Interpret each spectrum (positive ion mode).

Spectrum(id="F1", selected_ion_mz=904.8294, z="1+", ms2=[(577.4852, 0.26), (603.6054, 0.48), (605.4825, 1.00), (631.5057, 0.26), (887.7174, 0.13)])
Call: Best ion formula, uncertain: C57H110NO6+. Some main peaks are unassigned, so the spectrum may be mixed. Eluted at 1707 s.

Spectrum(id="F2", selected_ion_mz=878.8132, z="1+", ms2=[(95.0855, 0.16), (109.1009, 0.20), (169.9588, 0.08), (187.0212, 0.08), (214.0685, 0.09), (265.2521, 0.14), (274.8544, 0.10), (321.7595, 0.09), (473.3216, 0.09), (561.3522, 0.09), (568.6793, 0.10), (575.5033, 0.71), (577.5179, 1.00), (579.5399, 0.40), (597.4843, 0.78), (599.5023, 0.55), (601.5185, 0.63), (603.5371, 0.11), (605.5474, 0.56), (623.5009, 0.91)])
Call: Ion C55H108NO6+, likely [M+NH4]+ of C55H104O6; structure open. Some main peaks are unassigned, so the spectrum may be mixed. Eluted at 1708 s.

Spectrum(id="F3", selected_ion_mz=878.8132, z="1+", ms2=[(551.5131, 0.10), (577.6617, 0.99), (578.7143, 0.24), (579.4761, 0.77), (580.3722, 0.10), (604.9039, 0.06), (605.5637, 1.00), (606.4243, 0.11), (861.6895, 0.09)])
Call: Best ion formula, uncertain: C55H108NO6+. Eluted at 1708 s.

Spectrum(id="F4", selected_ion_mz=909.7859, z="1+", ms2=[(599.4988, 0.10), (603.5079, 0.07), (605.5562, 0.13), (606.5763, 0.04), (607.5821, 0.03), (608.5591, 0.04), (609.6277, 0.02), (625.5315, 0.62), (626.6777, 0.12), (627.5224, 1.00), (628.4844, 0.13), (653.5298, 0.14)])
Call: The ion is C57H106NaO6+. This scan alone may not settle the call. Eluted at 1710 s.

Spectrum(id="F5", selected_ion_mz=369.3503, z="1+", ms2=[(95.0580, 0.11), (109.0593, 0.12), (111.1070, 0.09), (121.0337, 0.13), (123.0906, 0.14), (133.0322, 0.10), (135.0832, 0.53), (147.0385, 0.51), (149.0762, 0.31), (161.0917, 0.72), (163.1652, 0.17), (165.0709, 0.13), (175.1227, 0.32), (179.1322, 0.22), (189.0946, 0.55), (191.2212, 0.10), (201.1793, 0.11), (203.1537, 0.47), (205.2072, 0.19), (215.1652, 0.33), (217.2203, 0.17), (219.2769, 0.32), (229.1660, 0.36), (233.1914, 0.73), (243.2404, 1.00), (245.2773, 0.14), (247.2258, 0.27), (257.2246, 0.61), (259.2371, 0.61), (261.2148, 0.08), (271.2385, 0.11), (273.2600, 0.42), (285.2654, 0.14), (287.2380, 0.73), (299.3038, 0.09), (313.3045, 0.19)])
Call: The ion is C27H45+. This scan alone may not settle the call. Some main peaks are unassigned, so the spectrum may be mixed. Eluted at 1712 s.

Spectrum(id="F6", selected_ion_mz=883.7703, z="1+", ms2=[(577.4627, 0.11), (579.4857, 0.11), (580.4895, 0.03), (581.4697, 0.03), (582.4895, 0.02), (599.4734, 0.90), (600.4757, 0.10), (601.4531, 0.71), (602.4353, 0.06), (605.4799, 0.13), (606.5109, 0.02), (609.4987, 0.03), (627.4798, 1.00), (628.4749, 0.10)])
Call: The ion is C55H104NaO6+. This scan alone may not settle the call. Some main peaks are unassigned, so the spectrum may be mixed. Eluted at 1712 s.

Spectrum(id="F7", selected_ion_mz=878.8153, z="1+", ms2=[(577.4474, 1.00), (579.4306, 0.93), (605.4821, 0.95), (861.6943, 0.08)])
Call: Best ion formula, uncertain: C55H108NO6+. Some main peaks are unassigned, so the spectrum may be mixed. Eluted at 1716 s.

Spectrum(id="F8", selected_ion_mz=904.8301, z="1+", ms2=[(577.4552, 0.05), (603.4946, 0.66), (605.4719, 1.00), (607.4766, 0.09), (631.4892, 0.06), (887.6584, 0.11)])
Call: Best ion formula, uncertain: C57H110NO6+. This scan alone may not settle the call. Some main peaks are unassigned, so the spectrum may be mixed. Eluted at 1716 s.

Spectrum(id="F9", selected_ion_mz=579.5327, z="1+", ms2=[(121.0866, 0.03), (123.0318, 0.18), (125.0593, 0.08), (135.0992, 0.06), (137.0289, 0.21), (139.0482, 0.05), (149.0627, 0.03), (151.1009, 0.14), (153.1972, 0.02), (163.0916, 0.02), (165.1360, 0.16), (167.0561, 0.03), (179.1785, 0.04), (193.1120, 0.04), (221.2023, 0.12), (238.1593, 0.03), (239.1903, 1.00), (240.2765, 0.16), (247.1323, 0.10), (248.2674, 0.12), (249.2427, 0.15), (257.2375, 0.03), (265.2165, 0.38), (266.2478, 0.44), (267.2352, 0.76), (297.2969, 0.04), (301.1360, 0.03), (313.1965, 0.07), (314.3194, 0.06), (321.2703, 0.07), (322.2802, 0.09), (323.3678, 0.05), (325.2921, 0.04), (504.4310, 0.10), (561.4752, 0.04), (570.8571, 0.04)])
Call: The ion is C37H71O4+. This scan alone may not settle the call. Eluted at 1717 s.

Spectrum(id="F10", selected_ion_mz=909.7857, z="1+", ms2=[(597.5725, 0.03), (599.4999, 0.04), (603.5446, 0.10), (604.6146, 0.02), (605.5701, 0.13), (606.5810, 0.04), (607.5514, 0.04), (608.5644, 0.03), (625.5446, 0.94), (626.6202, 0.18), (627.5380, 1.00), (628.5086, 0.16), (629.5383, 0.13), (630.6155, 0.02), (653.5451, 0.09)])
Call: The ion is C57H106NaO6+. This scan alone may not settle the call. Eluted at 1719 s.

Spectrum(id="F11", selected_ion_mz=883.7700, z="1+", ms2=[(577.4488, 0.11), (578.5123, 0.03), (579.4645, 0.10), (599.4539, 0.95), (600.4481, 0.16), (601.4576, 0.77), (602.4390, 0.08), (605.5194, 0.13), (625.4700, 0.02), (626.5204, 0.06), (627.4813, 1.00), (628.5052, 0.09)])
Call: The ion is C55H104NaO6+. This scan alone may not settle the call. Some main peaks are unassigned, so the spectrum may be mixed. Eluted at 1721 s.

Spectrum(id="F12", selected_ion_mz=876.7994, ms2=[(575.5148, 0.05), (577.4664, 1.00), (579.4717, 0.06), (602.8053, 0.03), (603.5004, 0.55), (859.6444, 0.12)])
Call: Best ion formula, uncertain: C55H106NO6+. This scan alone may not settle the call. Eluted at 1721 s.

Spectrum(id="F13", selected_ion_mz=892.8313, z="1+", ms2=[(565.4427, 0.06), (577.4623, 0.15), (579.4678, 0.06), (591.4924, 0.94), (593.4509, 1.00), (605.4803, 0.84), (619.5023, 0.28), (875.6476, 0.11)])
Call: The ion is C56H110NO6+. This scan alone may not settle the call. Some main peaks are unassigned, so the spectrum may be mixed. Eluted at 1724 s.

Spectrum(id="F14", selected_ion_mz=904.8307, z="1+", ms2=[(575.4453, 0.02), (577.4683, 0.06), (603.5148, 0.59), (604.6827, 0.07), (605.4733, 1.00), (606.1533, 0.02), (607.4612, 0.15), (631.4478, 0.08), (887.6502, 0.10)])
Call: Best ion formula, uncertain: C57H110NO6+. This scan alone may not settle the call. Some main peaks are unassigned, so the spectrum may be mixed. Eluted at 1727 s.

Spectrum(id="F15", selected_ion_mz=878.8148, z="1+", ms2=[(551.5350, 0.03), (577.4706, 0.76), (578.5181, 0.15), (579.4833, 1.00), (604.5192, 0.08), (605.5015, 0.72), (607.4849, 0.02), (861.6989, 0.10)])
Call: The ion is C55H108NO6+. This scan alone may not settle the call. Some main peaks are unassigned, so the spectrum may be mixed. Eluted at 1727 s.

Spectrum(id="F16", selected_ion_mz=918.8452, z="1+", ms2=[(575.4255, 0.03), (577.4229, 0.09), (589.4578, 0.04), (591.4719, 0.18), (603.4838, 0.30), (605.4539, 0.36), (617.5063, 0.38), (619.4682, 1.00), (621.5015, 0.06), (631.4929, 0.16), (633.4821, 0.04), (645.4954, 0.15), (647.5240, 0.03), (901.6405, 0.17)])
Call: The ion is C58H112NO6+. This scan alone may not settle the call. Some main peaks are unassigned, so the spectrum may be mixed. Eluted at 1729 s.

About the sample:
Acquired on: LTQ Velos ETD
Run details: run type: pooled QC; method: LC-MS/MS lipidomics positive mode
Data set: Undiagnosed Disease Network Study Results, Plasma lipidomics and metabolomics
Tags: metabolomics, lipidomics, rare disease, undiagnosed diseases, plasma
